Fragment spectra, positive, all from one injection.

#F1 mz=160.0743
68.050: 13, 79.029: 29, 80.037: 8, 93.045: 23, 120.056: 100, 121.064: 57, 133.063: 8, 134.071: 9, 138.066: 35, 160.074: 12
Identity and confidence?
Unknown. RT 9.3 min.

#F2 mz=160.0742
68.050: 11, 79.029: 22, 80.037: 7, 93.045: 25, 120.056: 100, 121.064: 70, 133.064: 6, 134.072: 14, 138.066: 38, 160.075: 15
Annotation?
Unknown. RT 8.8 min.

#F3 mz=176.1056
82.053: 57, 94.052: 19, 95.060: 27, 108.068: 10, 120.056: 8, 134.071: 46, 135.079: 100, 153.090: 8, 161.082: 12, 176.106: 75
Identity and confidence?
No confident match or formula. RT 8.8 min.

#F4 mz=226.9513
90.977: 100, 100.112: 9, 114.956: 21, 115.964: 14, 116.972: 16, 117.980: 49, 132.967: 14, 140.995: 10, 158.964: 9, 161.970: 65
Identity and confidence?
Likely inorganic or metal-containing ion. Confidence 0.80. RT 9.3 min.

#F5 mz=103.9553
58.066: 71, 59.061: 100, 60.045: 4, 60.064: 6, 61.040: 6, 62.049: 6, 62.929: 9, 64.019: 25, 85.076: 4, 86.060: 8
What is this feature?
No annotation. RT 9.1 min.

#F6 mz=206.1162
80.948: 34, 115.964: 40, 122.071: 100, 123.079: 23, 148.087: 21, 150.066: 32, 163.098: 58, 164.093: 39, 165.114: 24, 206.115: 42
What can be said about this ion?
Unknown. RT 9.3 min.

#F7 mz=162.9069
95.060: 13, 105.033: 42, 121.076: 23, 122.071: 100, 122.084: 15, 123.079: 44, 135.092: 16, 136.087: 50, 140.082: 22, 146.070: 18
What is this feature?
Unassigned. RT 8.7 min.

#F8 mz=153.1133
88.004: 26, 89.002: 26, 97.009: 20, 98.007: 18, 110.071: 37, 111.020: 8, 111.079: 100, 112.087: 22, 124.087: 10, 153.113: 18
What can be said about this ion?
Ion formula probably C7H13N4+. Confidence 0.89. RT 8.9 min.

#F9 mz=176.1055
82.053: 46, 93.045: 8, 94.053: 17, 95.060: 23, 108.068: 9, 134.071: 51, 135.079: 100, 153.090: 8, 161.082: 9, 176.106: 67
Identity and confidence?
No confident match or formula. RT 9.3 min.

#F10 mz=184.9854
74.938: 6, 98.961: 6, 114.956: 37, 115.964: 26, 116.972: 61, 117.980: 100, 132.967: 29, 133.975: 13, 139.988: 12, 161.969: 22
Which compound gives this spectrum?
Likely inorganic or metal-containing ion. Confidence 0.80. RT 8.7 min.

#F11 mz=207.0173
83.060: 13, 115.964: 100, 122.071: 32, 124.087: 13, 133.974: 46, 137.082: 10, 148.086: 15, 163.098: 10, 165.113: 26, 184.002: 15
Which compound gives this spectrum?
No annotation. RT 9.1 min.

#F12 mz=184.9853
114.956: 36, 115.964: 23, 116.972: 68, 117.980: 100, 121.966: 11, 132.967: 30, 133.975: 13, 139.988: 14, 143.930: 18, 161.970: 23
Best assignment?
Likely inorganic or metal-containing ion. Confidence 0.80. RT 9.3 min.

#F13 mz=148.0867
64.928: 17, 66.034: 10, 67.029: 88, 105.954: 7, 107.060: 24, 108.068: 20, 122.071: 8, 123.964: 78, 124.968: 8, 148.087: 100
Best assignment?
Ion formula probably C8H10N3+. Confidence 0.60. RT 9.1 min.

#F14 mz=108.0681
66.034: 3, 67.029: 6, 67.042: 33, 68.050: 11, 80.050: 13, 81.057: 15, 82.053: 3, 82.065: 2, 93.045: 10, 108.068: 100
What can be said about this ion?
Neutral losses: HCN to 81.057. RT 8.9 min.

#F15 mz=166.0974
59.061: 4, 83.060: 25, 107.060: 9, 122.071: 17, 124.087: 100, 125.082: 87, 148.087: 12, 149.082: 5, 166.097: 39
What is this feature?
Neutral losses: H2O to 148.087, C2H2O to 124.087. C8H12N3O+; most likely C8H11N3O as [M+H]+. No structure assigned. Confidence 0.88. RT 9.3 min.
Chance of each structure for C8H11N3O [M+H]+: N-(2,5-dimethylpyrimidin-4-yl)acetamide, CC(=O)Nc1nc(C)ncc1C (in silico), p=9%; CC(=O)Nc1cnc(C)nc1C (in silico), p=4%; CC(=O)Nc1nc(C)cnc1C (in silico), p=4%; other, p=83%

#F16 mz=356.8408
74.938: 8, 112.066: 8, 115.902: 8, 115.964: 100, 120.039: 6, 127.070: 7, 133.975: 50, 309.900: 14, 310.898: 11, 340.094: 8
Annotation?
Likely inorganic or metal-containing ion. Confidence 0.80. RT 8.7 min.

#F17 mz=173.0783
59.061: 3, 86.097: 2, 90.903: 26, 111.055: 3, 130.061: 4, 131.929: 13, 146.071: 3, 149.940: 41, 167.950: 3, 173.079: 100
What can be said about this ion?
Likely inorganic or metal-containing ion. A better scan would help confirm this. Confidence 0.78. RT 8.7 min.

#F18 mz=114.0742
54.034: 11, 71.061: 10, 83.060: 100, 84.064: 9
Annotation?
Composition C5H9N2O+; not identified further. The selected precursor is its M+1 isotope peak. Confidence 0.98. RT 8.8 min.

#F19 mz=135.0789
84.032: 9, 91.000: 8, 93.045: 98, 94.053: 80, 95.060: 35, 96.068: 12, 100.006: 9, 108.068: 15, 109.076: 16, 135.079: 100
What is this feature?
Neutral losses: HCN to 108.068. RT 8.8 min.

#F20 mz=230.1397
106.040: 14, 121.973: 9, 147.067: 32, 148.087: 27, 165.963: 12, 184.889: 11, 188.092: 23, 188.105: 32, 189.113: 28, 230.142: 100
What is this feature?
Neutral losses: C3H6 to 188.092. RT 9.3 min.

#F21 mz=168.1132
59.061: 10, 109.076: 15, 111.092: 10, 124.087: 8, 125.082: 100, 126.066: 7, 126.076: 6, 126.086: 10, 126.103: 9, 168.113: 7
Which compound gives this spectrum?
Composition C8H14N3O+; not identified further. RT 9.0 min.

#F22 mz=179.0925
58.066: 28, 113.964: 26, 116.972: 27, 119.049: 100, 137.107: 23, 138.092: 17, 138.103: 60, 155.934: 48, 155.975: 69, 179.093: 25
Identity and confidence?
Composition C8H11N4O+; not identified further. A better scan would help confirm this. RT 8.7 min.

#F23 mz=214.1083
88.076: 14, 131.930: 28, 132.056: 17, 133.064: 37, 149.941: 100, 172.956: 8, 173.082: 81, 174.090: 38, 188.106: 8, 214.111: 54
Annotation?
Unknown. RT 8.9 min.

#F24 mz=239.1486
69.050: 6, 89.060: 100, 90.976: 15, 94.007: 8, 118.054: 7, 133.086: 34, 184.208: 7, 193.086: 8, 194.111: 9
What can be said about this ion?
[M+H]+ of C10H22O6; best candidate, uncertain: pentaethylene glycol, OCCOCCOCCOCCOCCO. A better scan would help confirm this. Confidence 0.63. RT 8.7 min.
Chance of each structure for C10H22O6 [M+H]+: pentaethylene glycol, OCCOCCOCCOCCOCCO, p=63%; other, p=37%

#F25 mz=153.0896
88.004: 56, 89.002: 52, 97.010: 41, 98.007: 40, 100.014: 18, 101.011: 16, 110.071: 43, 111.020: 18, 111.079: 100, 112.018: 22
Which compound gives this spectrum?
Neutral losses: C2H2O to 111.079. RT 8.8 min.

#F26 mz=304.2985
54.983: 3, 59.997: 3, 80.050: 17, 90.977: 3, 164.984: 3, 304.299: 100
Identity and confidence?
Ion formula probably C21H38N+. Confidence 0.54. RT 8.9 min.
Chance of each structure for C21H38N [M]+: Cetylpyridinium, CCCCCCCCCCCCCCCC[n+]1ccccc1, p=37%; other, p=63%

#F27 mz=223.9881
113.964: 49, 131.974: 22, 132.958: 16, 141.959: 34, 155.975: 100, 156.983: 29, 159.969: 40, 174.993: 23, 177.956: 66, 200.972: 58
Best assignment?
Likely inorganic or metal-containing ion. Confidence 0.80. RT 9.2 min.

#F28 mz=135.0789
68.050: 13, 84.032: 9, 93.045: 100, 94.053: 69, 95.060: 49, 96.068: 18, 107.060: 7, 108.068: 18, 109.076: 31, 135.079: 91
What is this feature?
Neutral losses: HCN to 108.068. RT 9.3 min.

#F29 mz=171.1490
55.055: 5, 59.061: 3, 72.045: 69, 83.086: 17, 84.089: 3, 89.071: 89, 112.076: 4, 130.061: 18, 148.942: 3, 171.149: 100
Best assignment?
C9H19N2O+; most likely C9H18N2O as [M+H]+. No structure assigned. Confidence 0.88. RT 8.7 min.
Chance of each structure for C9H18N2O [M+H]+: 3-Cyclohexyl-1,1-dimethylurea, CN(C)C(=O)NC1CCCCC1, p=27%; other, p=73%

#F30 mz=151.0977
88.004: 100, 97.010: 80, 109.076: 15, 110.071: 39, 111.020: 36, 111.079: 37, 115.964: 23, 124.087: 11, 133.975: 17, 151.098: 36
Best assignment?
Neutral losses: HCN to 124.087. Composition C7H11N4+; not identified further. Possibly formed in the source. Much of the strong signal is not assigned to this ion. RT 8.9 min.

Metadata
Acquired on: Q Exactive
Sample: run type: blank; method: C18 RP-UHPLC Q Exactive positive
Title: Mass Spectrometric Assessment of Swabs Used for Sample Collection
